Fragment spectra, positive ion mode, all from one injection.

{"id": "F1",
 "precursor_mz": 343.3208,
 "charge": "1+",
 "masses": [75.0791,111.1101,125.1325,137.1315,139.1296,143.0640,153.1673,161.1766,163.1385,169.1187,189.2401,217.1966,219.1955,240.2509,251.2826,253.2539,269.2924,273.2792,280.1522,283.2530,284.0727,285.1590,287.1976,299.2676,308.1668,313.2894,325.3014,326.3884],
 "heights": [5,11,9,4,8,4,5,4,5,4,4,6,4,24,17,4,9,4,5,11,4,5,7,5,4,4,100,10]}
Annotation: Ion formula probably C21H43O3+. Some main peaks are unassigned, so the spectrum may be mixed. tR 29.1 min.

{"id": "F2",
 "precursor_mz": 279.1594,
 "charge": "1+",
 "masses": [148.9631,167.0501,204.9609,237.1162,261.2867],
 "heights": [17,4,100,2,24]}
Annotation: Composition C16H23O4+; not identified further. This scan alone may not settle the call. Some main peaks are unassigned, so the spectrum may be mixed. tR 29.1 min.

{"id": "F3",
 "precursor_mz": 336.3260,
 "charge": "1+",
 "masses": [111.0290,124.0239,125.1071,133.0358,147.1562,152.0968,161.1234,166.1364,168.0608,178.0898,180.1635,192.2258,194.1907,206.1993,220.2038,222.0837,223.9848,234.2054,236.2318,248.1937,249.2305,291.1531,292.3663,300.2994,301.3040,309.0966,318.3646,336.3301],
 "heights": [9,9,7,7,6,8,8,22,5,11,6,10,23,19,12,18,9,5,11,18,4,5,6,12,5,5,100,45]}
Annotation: Composition C22H42NO+; not identified further. This scan alone may not settle the call. Some main peaks are unassigned, so the spectrum may be mixed. tR 29.1 min.

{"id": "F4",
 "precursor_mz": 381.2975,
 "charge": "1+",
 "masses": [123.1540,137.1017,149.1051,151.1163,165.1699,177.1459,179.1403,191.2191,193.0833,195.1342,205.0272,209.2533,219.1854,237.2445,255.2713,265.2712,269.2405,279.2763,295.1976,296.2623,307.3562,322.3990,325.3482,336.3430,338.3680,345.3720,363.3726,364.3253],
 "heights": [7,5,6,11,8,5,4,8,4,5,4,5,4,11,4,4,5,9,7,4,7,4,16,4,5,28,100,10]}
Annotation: Ion formula probably C21H42NaO4+. This scan alone may not settle the call. Some main peaks are unassigned, so the spectrum may be mixed. tR 29.3 min.

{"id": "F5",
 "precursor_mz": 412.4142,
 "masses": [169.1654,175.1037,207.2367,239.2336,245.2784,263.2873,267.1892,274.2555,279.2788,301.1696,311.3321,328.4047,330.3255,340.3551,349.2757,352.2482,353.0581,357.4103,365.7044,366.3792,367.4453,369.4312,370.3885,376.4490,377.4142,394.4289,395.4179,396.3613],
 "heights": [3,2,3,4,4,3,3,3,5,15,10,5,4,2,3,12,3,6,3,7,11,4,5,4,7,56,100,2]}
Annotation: Ion formula probably C26H54NO2+. This scan alone may not settle the call. Some main peaks are unassigned, so the spectrum may be mixed. tR 29.3 min.

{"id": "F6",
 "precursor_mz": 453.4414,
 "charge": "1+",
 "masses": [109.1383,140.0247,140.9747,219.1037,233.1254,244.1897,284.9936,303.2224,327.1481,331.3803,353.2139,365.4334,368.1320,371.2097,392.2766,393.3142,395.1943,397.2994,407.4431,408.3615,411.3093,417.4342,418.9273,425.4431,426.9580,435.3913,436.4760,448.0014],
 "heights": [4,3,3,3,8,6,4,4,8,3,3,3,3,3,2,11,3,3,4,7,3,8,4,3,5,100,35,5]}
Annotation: Composition C28H57N2O2+; not identified further. This scan alone may not settle the call. Some main peaks are unassigned, so the spectrum may be mixed. tR 29.4 min.

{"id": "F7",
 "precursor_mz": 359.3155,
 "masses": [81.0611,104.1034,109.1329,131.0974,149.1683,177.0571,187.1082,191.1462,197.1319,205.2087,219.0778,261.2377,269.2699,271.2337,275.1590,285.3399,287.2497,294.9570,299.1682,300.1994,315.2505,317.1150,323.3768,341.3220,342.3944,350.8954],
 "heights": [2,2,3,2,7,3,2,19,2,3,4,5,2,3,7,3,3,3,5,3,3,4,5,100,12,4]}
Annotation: Ion formula probably C21H43O4+. This ion alone may not settle the call. tR 29.4 min.

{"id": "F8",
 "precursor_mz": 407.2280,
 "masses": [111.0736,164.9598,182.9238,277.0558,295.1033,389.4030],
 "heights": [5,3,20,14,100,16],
 "assignment": ["","","","","C12H23O4S2+",""]}
Annotation: C20H39O4S2+; most likely C20H38O4S2 as [M+H]+. No structure assigned. This scan alone may not settle the call. tR 29.5 min.
Ranked candidates for C20H38O4S2 [M+H]+: 0.21 CCCCC(CC)COC(=O)CSSCC(=O)OCC(CC)CCCC; 0.10 CC(C)CCCCCOC(=O)CSSCC(=O)OCCCCCC(C)C; 0.05 octyl 2-[(2-octoxy-2-oxoethyl)disulfanyl]acetate, CCCCCCCCOC(=O)CSSCC(=O)OCCCCCCCC; 0.64 something else

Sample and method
Organism or sample type: Homo sapiens
Instrument: LTQ Orbitrap Velos
Material: primary lung fibroblasts
Method: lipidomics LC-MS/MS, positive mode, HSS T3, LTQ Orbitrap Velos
Time: 36 h
Treatment: icMERS-CoV infection
Study: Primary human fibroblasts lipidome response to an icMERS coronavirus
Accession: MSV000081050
